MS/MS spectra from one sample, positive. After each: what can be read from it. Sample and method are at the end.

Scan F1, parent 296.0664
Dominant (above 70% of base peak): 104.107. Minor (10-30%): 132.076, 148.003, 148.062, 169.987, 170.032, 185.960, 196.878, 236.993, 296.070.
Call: [M+K]+ of C8H20NO6P, probably Glycero-3-phosphocholine, C[N+](C)(C)CCOP(=O)([O-])OCC(O)CO. This scan alone may not settle the call. Confidence 0.80. Observed at 0.3 min.
Fragment ions: 296.070 = C8H20KNO6P+ (precursor) | 236.993 = C5H11KO6P+ (piece *CCOP(=O)([O-])OCC(O)CO) | 104.107 = C5H14NO+ choline
Candidates for C8H20NO6P [M+K]+, with the chance of each: Glycero-3-phosphocholine, C[N+](C)(C)CCOP(=O)([O-])OCC(O)CO (0.80) | not listed (0.20)

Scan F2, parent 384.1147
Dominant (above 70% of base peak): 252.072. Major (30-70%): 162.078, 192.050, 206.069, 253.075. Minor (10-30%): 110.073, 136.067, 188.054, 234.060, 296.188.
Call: [M+H]+ of C14H17N5O8, probably S-N6-succinyladenosine, O=C(O)CC(Nc1ncnc2c1ncn2C1OC(CO)C(O)C1O)C(=O)O. Confidence 0.78. Observed at 0.6 min.
Fragment ions: 206.069 = C8H8N5O2+ loss of C6H10O6
Candidates for C14H17N5O8 [M+H]+, with the chance of each: S-N6-succinyladenosine, O=C(O)CC(Nc1ncnc2c1ncn2C1OC(CO)C(O)C1O)C(=O)O (0.78) | not listed (0.22)

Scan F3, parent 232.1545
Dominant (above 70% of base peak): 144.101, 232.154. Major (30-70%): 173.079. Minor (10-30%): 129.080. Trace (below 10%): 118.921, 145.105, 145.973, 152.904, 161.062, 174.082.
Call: Tentative composition C11H22NO4+. Confidence 0.84. Observed at 0.7 min.
Fragment ions: 232.154 = C11H22NO4+ (precursor) | 173.079 = C8H13O4+ loss of C3H9N | 144.101 = C7H14NO2+ loss of C4H8O2

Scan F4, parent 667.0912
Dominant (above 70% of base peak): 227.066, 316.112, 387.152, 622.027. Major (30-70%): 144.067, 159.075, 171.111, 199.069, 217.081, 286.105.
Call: No formula scored well. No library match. Observed at 3.6 min.

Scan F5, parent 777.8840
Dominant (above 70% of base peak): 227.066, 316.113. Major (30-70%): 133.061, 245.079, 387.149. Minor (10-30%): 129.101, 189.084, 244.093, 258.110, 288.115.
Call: No formula scored well. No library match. Observed at 3.8 min.

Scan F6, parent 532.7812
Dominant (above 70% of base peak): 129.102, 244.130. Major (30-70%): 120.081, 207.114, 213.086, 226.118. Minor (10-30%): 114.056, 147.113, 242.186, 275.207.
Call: Fragments with one fitting formula: 120.081 C8H10N+, 114.056 C5H8NO2+. No formula scored well. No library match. Observed at 3.8 min.

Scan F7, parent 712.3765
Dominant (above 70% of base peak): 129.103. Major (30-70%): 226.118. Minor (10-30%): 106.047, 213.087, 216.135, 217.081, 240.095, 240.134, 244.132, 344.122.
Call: No formula scored well. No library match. Observed at 3.8 min.

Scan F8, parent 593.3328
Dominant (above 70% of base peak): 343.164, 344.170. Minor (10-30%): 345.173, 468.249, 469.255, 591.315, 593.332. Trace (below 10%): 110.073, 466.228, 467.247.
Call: C33H45N4O6+; most likely C33H44N4O6 as [M+H]+. No structure assigned. Likely class: Tetrapyrroles and derivatives. Confidence 0.84. Observed at 5.2 min.
Fragment ions: 593.332 = C33H45N4O6+ (precursor) | 469.255 = C28H37O6+ loss of C5H8N4 | 468.249 = C26H34N3O5+ loss of C7H11NO
Candidates for C33H44N4O6 [M+H]+, with the chance of each: CCC1=C(C)C(=O)NC1CC1=NC(=Cc2[nH]c(CC3NC(=O)C(CC)C3C)c(C)c2CCC(=O)O)C(CCC(=O)O)=C1C (in silico) (0.12) | CCC=C(C)C(Cc1[nH]c(C=C2N=C(CC3NC(=O)C(C)=C3CC)C(C)=C2CCC(=O)O)c(CCC(=O)O)c1C)NC=O (0.04) | not listed (0.84)

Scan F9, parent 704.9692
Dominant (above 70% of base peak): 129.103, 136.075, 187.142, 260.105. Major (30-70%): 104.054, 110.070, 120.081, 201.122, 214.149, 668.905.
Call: Fragments with one fitting formula: 120.081 C8H10N+. No formula scored well. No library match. Observed at 5.6 min.

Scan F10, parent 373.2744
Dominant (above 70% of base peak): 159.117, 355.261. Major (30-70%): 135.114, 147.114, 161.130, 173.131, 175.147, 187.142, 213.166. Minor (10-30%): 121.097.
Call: Ion formula C24H37O3+; adduct and structure open. Much of the strong signal is not assigned to this ion. Observed at 6.3 min.

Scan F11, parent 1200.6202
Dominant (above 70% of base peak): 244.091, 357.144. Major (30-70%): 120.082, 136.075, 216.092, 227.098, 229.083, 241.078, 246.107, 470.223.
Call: No formula scored well. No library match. Observed at 7.2 min.

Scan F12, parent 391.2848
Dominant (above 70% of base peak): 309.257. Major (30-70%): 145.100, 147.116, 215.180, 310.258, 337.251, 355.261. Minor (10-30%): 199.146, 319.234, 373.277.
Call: [M+H]+ of C24H38O4; best candidate, uncertain: 12-Ketolithocholic acid, CC(CCC(=O)O)C1CCC2C3CCC4CC(O)CCC4(C)C3CC(=O)C12C. Likely class: Steroids and steroid derivatives. Confidence 0.65. Observed at 7.4 min.
Fragment ions: 373.277 = C24H37O3+ loss of H2O | 355.261 = C24H35O2+ loss of 2 H2O | 337.251 = C24H33O+ loss of 3 H2O | 309.257 = C23H33+ loss of CH6O4 | 215.180 = C16H23+ loss of C8H16O4 | 147.116 = C11H15+ | 145.100 = C11H13+
Candidates for C24H38O4 [M+H]+, with the chance of each: 12-Ketolithocholic acid, CC(CCC(=O)O)C1CCC2C3CCC4CC(O)CCC4(C)C3CC(=O)C12C (0.65) | 7beta-Hydroxy-12-oxo-5beta-cholan-24-oic Acid, CC(CCC(=O)O)C1CCC2C3C(O)CC4CCCCC4(C)C3CC(=O)C12C (0.08) | 3a,7k-chenodeoxy-cholic-acid, CC(CCC(=O)O)C1CCC2C3C(=O)CC4CC(O)CCC4(C)C3CCC12C (0.04) | not listed (0.23)

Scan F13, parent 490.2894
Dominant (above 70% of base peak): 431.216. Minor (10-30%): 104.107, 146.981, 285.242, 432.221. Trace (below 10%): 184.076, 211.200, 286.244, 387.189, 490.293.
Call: A weak lead: LPC 14:0, C22H46NO7P, [M+Na]+. Confidence 0.67. Observed at 7.9 min.
Fragment ions: 490.293 = C22H46NNaO7P+ (precursor) | 431.216 = C19H37NaO7P+ loss of C3H9N | 387.189 = C17H33NaO6P+ loss of C5H13NO | 285.242 = C17H33O3+ | 146.981 = C2H5NaO4P+ | 104.107 = C5H14NO+

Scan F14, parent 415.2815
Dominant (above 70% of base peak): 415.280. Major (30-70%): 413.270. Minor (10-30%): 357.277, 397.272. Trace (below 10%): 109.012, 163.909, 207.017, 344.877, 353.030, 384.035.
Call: Ion formula C24H40NaO4+; adduct and structure open. This scan alone may not settle the call. Observed at 7.9 min.

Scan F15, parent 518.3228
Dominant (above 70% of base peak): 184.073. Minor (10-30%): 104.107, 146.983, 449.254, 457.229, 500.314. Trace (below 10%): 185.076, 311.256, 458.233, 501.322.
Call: Probably LPC 18:3, C26H48NO7P, as [M+H]+. Confidence 0.71. Observed at 8.1 min.
Fragment ions: 500.314 = C26H47NO6P+ loss of H2O | 311.256 = C19H35O3+ | 146.983 = C4H4O4P+ | 104.107 = C5H14NO+

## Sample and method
Organism or sample type: Mus musculus
Mass spectrometer: maXis
Preparation in this study: Aqueous and organic extraction fractions; LC-MS on a Bruker maXis QTOF.
Extract: aqueous
Title: Mouse dataset
